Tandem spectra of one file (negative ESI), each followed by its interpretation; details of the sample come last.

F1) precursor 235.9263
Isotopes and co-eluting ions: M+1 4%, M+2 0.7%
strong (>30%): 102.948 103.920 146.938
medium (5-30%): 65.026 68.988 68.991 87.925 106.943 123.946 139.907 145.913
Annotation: Likely inorganic or metal-containing ion. tR 584 s. Collision energy 30.

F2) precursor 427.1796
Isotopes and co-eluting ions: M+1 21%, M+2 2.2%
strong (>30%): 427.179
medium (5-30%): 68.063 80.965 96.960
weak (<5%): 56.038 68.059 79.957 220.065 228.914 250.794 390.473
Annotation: C21H31O7S-; most likely C21H32O7S as [M-H]-. No structure assigned. A better scan would help confirm this. tR 585 s. Collision energy 30.
Fragment ions: m/z 80.965 HO3S-; m/z 96.960 HO4S-; m/z 427.179 precursor

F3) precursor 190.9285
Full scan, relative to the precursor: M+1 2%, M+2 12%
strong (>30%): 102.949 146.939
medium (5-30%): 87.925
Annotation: Likely inorganic or metal-containing ion. tR 587 s. Collision energy 30.

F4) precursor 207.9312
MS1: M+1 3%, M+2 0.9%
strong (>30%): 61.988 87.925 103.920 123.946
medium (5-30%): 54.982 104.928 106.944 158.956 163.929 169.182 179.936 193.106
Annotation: Likely inorganic or metal-containing ion. tR 605 s. Collision energy 30.

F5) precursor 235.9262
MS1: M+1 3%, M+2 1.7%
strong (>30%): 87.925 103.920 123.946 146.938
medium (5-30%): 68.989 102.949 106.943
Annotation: Likely inorganic or metal-containing ion. tR 615 s. Collision energy 30.

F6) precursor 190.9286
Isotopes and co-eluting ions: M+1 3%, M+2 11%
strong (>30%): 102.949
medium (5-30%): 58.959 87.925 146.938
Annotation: Likely inorganic or metal-containing ion. tR 618 s. Collision energy 30.

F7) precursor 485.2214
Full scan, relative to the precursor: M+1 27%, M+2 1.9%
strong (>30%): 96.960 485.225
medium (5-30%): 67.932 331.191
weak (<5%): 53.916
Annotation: Ranked ion formulas (unconfirmed): C24H37O8S- (score 0.85, explains 61%). Top candidate: [M-H]- of C24H38O8S. Under C24H37O8S-: main product ions: 331.191 C20H27O4-, 96.960 HO4S-. tR 623 s. Collision energy 30.

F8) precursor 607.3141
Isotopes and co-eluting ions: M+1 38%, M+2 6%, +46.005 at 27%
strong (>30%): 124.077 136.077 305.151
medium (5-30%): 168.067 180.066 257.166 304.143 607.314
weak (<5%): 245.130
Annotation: C33H43N4O7-; most likely C33H44N4O7 as [M-H]-. No structure assigned. Likely class: Tetrapyrroles and derivatives. tR 624 s. Collision energy 30.
Fragment ions: m/z 124.077 C7H10NO-; m/z 136.077 C8H10NO-; m/z 168.067 C8H10NO3-; m/z 180.066 C9H10NO3-; m/z 245.130 C14H17N2O2-; m/z 257.166 C16H21N2O-; m/z 305.151 C16H21N2O4-; m/z 607.314 precursor

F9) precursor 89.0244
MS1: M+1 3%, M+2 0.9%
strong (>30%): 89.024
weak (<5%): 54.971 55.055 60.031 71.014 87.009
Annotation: Composition C3H5O3-; not identified further. tR 629 s. Collision energy 30.

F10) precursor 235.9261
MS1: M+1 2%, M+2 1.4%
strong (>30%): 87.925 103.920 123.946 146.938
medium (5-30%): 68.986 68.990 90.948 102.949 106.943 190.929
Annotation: Likely inorganic or metal-containing ion. tR 631 s. Collision energy 30.

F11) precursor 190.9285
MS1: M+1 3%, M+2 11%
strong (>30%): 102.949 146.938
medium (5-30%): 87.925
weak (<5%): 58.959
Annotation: Likely inorganic or metal-containing ion. tR 633 s. Collision energy 30.

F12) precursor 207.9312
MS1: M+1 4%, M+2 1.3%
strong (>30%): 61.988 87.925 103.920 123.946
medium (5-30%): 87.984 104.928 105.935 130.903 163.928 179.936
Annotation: Likely inorganic or metal-containing ion. tR 635 s. Collision energy 30.

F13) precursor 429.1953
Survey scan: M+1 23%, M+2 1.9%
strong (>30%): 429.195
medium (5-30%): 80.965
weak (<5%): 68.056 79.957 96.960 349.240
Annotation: Ion formula probably C21H33O7S-. tR 636 s. Collision energy 30.
Structure candidates for C21H34O7S [M-H]-, most likely first: 10% CC12CCC(O)CC1CCC1C2CCC2(C)C1CCC2(O)C(=O)COS(=O)(=O)O (in silico); 90% something else
Fragment ions: m/z 80.965 HO3S-; m/z 96.960 HO4S-; m/z 429.195 precursor

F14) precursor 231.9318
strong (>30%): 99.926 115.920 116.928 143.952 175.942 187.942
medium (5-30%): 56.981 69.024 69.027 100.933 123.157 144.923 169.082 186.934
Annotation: Likely inorganic or metal-containing ion. tR 658 s. Collision energy 30.

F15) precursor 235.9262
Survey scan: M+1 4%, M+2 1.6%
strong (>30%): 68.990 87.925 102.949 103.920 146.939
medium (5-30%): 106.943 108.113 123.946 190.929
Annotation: Likely inorganic or metal-containing ion. tR 661 s. Collision energy 30.

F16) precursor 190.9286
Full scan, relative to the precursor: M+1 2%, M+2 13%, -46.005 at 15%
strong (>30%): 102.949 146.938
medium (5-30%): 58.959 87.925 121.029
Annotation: Likely inorganic or metal-containing ion. tR 664 s. Collision energy 30.

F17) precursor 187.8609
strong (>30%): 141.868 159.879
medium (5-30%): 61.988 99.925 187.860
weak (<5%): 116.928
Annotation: Likely inorganic or metal-containing ion. tR 671 s. Collision energy 30.

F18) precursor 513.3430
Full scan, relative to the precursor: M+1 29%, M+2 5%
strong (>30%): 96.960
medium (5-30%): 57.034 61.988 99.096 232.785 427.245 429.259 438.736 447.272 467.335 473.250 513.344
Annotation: Ion formula probably C28H49O8-. tR 672 s. Collision energy 30.

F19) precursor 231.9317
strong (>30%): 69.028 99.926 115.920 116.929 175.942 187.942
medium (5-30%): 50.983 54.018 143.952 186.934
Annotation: Likely inorganic or metal-containing ion. tR 673 s. Collision energy 30.

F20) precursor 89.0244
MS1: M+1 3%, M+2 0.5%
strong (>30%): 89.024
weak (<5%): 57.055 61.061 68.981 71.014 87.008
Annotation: [M-H]- of C3H6O3; a weak lead is Dihydroxyacetone, O=C(CO)CO or something close to it. tR 675 s. Collision energy 30.

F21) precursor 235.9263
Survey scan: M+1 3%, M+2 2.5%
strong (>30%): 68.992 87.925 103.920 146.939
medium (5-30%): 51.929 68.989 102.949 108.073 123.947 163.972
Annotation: Likely inorganic or metal-containing ion. tR 677 s. Collision energy 30.

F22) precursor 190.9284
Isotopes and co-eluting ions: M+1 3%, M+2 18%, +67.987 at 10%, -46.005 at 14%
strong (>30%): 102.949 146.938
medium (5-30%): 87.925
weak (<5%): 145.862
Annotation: Likely inorganic or metal-containing ion. tR 680 s. Collision energy 30.

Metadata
Mass spectrometer: Thermo Scientific Q Exactive Plus
